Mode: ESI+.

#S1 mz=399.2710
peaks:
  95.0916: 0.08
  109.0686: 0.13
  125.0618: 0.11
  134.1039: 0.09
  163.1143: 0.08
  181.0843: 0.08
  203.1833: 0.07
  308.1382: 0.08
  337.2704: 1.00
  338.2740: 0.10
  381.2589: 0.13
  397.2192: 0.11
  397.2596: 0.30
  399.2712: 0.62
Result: Tentative composition C20H40NaO6+. Estimated probability 0.77. Retention 241 s.
Assigned peaks: 181.0843 = C8H14NaO3+; 337.2704 = C19H38NaO3+ (CH2O3 lost); 381.2589 = C20H38NaO5+ (H2O lost); 399.2712 = C20H40NaO6+ (precursor)

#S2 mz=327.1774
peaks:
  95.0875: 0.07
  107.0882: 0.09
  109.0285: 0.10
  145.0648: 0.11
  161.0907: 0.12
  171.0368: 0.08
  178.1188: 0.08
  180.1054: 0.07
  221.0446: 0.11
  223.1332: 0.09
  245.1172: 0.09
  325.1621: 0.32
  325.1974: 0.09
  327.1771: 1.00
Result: Tentative composition C16H24N4NaO2+. This scan alone may not settle the call. Retention 167 s.

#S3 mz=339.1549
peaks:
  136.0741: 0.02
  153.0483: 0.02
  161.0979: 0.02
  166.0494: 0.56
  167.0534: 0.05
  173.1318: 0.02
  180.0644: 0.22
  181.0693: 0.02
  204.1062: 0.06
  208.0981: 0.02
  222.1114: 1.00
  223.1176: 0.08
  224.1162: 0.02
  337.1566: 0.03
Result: Ion C16H23N2O6+, likely [M+H]+ of C16H22N2O6; structure open. Estimated probability 0.74. Retention 214 s.
Assigned peaks: 166.0494 = C8H8NO3+; 180.0644 = C9H10NO3+; 222.1114 = C12H16NO3+
Chance of each structure for C16H22N2O6 [M+H]+: CC(C)CC(Nc1cc(C(=O)O)ccc1O)C(=O)NC(C)C(=O)O (in silico), p=0.15; other, p=0.85

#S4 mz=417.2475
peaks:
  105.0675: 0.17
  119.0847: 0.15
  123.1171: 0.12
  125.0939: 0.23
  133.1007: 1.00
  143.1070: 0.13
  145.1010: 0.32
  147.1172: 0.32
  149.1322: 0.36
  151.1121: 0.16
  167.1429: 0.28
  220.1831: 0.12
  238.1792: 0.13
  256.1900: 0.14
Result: Ion C21H37O8+, likely [M+H]+ of C21H36O8; structure open. Estimated probability 0.82. Retention 222 s.
Assigned peaks: 119.0847 = C9H11+; 123.1171 = C9H15+; 133.1007 = C10H13+; 143.1070 = C8H15O2+; 145.1010 = C11H13+; 147.1172 = C11H15+; 149.1322 = C11H17+; 151.1121 = C10H15O+; 167.1429 = C11H19O+; 220.1831 = C15H24O+•

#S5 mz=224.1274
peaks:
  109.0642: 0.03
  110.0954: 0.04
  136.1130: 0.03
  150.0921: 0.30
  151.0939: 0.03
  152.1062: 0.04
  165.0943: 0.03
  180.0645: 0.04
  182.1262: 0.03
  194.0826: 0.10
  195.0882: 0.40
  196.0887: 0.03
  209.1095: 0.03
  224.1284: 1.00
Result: Tentative composition C12H18NO3+. This scan alone may not settle the call. Estimated probability 0.81. Retention 218 s.
Assigned peaks: 109.0642 = C7H9O+; 110.0954 = C7H12N+; 150.0921 = C9H12NO+ (C3H6O2 lost); 152.1062 = C9H14NO+ (C3H4O2 lost); 180.0645 = C9H10NO3+ (C3H8 lost); 195.0882 = C10H13NO3+•; 224.1284 = C12H18NO3+ (precursor)

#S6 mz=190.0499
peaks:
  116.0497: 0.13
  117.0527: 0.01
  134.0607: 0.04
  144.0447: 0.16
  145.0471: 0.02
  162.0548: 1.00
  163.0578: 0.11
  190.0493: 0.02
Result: [M+H]+ of C10H7NO3, probably Kynurenic acid, O=C(O)c1cc(=O)c2ccccc2[nH]1. Likely class: Quinolines and derivatives. Estimated probability 0.80. Retention 74 s.
Assigned peaks: 116.0497 = C8H6N+ (C2H2O3 lost); 144.0447 = C9H6NO+ (CH2O2 lost); 162.0548 = C9H8NO2+ (CO lost); 190.0493 = C10H8NO3+ (precursor)
Chance of each structure for C10H7NO3 [M+H]+: Kynurenic acid, O=C(O)c1cc(=O)c2ccccc2[nH]1, p=0.80; 8-hydroxy-2-quinolinecarboxylic acid, O=C(O)c1ccc2cccc(O)c2n1, p=0.05; other, p=0.15

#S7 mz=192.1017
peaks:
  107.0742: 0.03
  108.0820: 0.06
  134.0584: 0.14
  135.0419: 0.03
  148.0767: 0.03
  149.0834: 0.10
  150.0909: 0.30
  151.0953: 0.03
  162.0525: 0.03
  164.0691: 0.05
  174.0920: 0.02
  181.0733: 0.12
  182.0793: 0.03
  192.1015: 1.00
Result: Composition C11H14NO2+; not identified further. This scan alone may not settle the call. Retention 139 s.

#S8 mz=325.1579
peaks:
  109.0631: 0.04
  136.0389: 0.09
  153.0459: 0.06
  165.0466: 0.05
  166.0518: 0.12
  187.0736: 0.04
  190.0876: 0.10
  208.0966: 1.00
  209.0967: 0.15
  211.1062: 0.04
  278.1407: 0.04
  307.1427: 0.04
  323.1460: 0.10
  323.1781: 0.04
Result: Tentative composition C16H25N2O3S+. Estimated probability 0.59. Retention 189 s.
Assigned peaks: 136.0389 = C7H6NO2+; 166.0518 = C11H6N2+•; 208.0966 = C11H14NO3+; 209.0967 = C15H13O+

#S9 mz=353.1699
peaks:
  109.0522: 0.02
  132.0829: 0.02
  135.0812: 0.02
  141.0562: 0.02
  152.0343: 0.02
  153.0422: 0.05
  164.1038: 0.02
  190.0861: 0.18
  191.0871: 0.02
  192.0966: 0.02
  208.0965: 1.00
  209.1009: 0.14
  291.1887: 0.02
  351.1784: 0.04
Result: Tentative composition C17H25N2O6+. Estimated probability 0.68. Retention 217 s.
Assigned peaks: 190.0861 = C11H12NO2+; 208.0965 = C11H14NO3+
Chance of each structure for C17H24N2O6 [M+H]+: CC(C)C(NC(=O)C(Nc1cc(C(=O)O)ccc1O)C(C)C)C(=O)O (in silico), p=0.15; other, p=0.85

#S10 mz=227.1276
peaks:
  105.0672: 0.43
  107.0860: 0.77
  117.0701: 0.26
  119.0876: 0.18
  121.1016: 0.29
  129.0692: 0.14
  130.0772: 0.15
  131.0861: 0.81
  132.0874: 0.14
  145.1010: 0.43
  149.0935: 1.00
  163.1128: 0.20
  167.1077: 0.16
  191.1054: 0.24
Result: Composition C12H19O4+; not identified further. This ion alone may not settle the call. Estimated probability 0.98. Retention 164 s.
Assigned peaks: 107.0860 = C8H11+; 117.0701 = C9H9+; 121.1016 = C9H13+; 129.0692 = C10H9+ (C2H10O4 lost); 130.0772 = C10H10+•; 131.0861 = C10H11+ (C2H8O4 lost); 145.1010 = C11H13+ (CH6O4 lost)

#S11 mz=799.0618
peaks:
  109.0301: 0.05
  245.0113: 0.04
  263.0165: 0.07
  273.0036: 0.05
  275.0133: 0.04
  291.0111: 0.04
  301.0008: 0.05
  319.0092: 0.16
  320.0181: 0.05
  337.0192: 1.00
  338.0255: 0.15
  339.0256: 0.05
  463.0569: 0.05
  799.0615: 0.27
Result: Ion C34H23O23+, likely [M+H]+ of C34H22O23; structure open. Estimated probability 0.83. Retention 188 s.
Assigned peaks: 337.0192 = C14H9O10+; 799.0615 = C34H23O23+ (precursor)

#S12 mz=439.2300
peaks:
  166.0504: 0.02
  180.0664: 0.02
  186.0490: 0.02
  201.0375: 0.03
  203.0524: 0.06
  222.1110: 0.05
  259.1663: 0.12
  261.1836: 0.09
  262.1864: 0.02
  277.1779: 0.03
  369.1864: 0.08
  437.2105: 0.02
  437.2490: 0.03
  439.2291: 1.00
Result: Tentative composition C21H36NaO8+. Estimated probability 0.88. Retention 217 s.
Assigned peaks: 201.0375 = C6H10NaO6+; 203.0524 = C6H12NaO6+; 259.1663 = C15H24NaO2+; 277.1779 = C15H26NaO3+; 369.1864 = C17H30NaO7+ (C4H6O lost); 439.2291 = C21H36NaO8+ (precursor)

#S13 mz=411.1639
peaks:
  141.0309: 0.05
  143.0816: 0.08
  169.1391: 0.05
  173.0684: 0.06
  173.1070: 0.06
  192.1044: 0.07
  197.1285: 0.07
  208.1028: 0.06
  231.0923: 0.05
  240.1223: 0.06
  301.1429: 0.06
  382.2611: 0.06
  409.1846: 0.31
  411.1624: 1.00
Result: Tentative composition C18H28NaO9+. This scan alone may not settle the call. Retention 157 s.

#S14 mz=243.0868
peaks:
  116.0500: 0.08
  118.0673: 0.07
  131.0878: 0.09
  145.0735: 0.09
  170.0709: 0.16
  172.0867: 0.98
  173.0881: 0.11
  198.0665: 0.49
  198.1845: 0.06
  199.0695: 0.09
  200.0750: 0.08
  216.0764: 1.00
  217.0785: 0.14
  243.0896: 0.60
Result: Neutral losses: HCN to 216.0764, CH3NO to 198.0665. Candidate ion formulas, none certain: C12H11N4O2+, score 0.76. Top candidate: [M+H]+ of C12H10N4O2. Assuming C12H11N4O2+: fragment formulas: 216.0764 C11H10N3O2+, 198.0665 C11H8N3O+, 172.0867 C10H10N3+, 170.0709 C10H8N3+, 116.0500 C8H6N+. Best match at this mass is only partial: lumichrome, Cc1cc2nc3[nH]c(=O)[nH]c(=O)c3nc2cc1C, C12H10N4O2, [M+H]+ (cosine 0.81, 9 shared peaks). Retention 200 s.

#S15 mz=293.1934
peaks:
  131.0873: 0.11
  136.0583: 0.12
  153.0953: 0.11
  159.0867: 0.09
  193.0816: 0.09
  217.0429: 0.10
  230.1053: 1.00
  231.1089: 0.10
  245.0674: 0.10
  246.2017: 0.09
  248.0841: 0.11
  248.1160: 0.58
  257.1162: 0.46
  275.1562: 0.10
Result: No formula scored well. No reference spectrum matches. Retention 210 s.

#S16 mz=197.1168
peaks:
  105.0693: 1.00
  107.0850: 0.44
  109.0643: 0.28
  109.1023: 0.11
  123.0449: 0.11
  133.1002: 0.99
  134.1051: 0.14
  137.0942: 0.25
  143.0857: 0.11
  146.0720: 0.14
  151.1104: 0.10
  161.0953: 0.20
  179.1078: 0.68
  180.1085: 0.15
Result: [M+H]+ of C11H16O3, probably Loliolide, CC1(C)CC(O)CC2(C)OC(=O)C=C12. Estimated probability 0.84. Retention 186 s.
Assigned peaks: 105.0693 = C8H9+ (C3H8O3 lost); 107.0850 = C8H11+ (C3H6O3 lost); 109.0643 = C7H9O+ (C4H8O2 lost); 123.0449 = C7H7O2+ (C4H10O lost); 133.1002 = C10H13+ (CH2O2 + H2O lost); 143.0857 = C11H11+ (3 H2O lost); 146.0720 = C10H10O+•; 161.0953 = C11H13O+ (2 H2O lost)
Chance of each structure for C11H16O3 [M+H]+: Loliolide, CC1(C)CC(O)CC2(C)OC(=O)C=C12, p=0.84; other, p=0.16

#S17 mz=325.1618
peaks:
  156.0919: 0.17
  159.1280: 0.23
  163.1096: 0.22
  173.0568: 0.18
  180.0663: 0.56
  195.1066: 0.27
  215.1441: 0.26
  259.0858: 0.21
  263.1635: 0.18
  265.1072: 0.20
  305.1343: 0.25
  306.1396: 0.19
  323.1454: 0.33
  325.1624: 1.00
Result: Tentative composition C15H26NaO6+. This scan alone may not settle the call. Retention 173 s.

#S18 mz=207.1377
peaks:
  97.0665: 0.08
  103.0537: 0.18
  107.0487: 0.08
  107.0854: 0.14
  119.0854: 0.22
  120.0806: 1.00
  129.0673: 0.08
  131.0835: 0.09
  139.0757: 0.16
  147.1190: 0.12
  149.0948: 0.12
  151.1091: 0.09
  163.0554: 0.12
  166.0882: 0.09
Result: Neutral losses: C5H8 to 139.0757. Fragments with one fitting formula: 139.0757 C8H11O2+, 119.0854 C9H11+, 107.0854 C8H11+, 103.0537 C8H7+. No formula scored well. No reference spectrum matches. Retention 169 s.

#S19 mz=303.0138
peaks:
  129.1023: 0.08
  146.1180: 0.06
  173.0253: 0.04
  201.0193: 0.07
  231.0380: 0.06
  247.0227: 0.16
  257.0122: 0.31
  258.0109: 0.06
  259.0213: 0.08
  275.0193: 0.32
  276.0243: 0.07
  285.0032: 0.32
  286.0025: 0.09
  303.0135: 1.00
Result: Neutral losses: H2O to 285.0032, CO to 275.0193. No formula scored well. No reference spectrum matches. Retention 184 s.

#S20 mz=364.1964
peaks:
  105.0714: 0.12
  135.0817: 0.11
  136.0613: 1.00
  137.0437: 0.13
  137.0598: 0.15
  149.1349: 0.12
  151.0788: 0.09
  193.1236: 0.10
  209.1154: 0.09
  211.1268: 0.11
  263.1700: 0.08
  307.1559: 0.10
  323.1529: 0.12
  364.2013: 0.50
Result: No formula scored well. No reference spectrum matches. Retention 186 s.

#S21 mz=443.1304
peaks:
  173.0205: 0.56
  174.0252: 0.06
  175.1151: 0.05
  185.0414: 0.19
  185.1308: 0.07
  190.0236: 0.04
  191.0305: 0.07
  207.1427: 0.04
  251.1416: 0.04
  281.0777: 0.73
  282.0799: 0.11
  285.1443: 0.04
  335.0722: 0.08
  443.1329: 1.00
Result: Ion C21H24NaO9+, likely [M+Na]+ of C21H24O9; structure open. Estimated probability 0.80. Retention 233 s.
Assigned peaks: 173.0205 = C8H6NaO3+; 185.0414 = C6H10NaO5+; 191.0305 = C8H8NaO4+; 281.0777 = C15H14NaO4+; 335.0722 = C14H16NaO8+; 443.1329 = C21H24NaO9+ (precursor)

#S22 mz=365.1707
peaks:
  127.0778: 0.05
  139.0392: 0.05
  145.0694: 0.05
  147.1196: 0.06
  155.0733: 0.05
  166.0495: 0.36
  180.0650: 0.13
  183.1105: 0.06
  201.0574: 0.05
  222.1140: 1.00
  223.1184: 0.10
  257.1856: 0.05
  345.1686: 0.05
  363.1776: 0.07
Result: Tentative composition C18H25N2O6+. Estimated probability 0.58. Retention 224 s.
Assigned peaks: 139.0392 = C7H7O3+; 166.0495 = C8H8NO3+; 180.0650 = C9H10NO3+; 222.1140 = C15H14N2+•
Chance of each structure for C18H24N2O6 [M+H]+: CC(NC(CCc1ccc(O)cc1)C(=O)O)C(=O)N1CCCC1C(=O)O, p=0.07; CC(NC(CCc1cccc(O)c1)C(=O)O)C(=O)N1CCCC1C(=O)O (in silico), p=0.04; other, p=0.89

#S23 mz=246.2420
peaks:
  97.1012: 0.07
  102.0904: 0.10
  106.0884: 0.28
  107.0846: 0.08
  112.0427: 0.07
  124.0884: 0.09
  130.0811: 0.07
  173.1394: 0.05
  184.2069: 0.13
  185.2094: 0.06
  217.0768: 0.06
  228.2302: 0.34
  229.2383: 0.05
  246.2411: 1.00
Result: Tentative composition C14H32NO2+. Retention 256 s.

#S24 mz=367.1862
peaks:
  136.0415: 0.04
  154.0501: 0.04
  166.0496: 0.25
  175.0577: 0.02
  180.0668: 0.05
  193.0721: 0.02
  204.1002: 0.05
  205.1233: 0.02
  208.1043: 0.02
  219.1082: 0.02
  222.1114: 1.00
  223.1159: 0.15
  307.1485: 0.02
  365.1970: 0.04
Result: Tentative composition C18H27N2O6+. This scan alone may not settle the call. Estimated probability 0.84. Retention 236 s.
Assigned peaks: 166.0496 = C8H8NO3+; 222.1114 = C12H16NO3+

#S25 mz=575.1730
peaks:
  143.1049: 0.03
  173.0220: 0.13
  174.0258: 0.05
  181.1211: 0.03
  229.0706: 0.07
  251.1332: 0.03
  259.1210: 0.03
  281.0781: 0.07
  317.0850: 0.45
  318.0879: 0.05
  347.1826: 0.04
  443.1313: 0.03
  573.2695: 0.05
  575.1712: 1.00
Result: Ion C26H32NaO13+, likely [M+Na]+ of C26H32O13; structure open. This scan alone may not settle the call. Estimated probability 0.92. Retention 219 s.
Assigned peaks: 229.0706 = C10H13O6+; 281.0781 = C15H14NaO4+; 347.1826 = C18H28NaO5+; 443.1313 = C21H24NaO9+; 575.1712 = C26H32NaO13+ (precursor)

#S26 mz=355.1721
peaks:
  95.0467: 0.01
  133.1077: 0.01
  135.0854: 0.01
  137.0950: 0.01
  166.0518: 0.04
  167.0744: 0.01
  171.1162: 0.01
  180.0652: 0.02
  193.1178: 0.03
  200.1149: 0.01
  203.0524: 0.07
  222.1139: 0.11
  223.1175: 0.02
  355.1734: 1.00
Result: Fragments with one fitting formula: 171.1162 C13H15+. No formula scored well. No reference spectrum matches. Retention 196 s.

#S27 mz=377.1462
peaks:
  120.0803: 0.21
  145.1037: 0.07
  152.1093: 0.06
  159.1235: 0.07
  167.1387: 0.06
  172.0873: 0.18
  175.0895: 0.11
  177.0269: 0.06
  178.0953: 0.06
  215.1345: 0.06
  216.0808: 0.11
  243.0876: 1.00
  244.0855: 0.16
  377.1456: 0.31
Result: Tentatively Riboflavin, Cc1cc2nc3c(=O)[nH]c(=O)nc-3n(CC(O)C(O)C(O)CO)c2cc1C (C17H20N4O6, [M+H]+). Estimated probability 0.58. Retention 157 s.
Assigned peaks: 120.0803 = C8H10N+; 159.1235 = C6H15N4O+; 172.0873 = C10H10N3+; 216.0808 = C16H10N+; 243.0876 = C12H11N4O2+; 244.0855 = C16H10N3+; 377.1456 = C17H21N4O6+ (precursor)
Chance of each structure for C17H20N4O6 [M+H]+: Riboflavin, Cc1cc2nc3c(=O)[nH]c(=O)nc-3n(CC(O)C(O)C(O)CO)c2cc1C, p=0.58; Cc1ccc2c(nc3c(=O)[nH]c(=O)nc-3n2CC(O)C(O)C(O)CO)c1C, p=0.04; other, p=0.38

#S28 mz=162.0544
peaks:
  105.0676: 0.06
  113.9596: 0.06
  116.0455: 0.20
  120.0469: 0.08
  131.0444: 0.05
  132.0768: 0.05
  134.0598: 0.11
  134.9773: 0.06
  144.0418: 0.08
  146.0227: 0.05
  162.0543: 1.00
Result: Composition C9H8NO2+; not identified further. Possibly formed in the source. Retention 73 s.

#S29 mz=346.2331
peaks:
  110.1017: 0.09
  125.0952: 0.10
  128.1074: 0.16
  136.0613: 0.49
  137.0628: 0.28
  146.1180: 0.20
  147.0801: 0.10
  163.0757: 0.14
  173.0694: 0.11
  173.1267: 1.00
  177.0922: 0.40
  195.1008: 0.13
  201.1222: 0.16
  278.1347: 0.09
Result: Fragments with one fitting formula: 146.1180 C7H16NO2+, 128.1074 C7H14NO+. No formula scored well. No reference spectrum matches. Retention 201 s.

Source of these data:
Sample origin: Atta texana
MS platform: maXis
Study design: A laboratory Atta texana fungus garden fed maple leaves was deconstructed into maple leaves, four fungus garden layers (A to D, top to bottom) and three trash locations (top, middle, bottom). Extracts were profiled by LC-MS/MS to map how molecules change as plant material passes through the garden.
Setting: fungus garden layer A
Method: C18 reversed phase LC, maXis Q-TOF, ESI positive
Extract: dichloromethane-methanol (2:1)
Material: fungus garden
Project: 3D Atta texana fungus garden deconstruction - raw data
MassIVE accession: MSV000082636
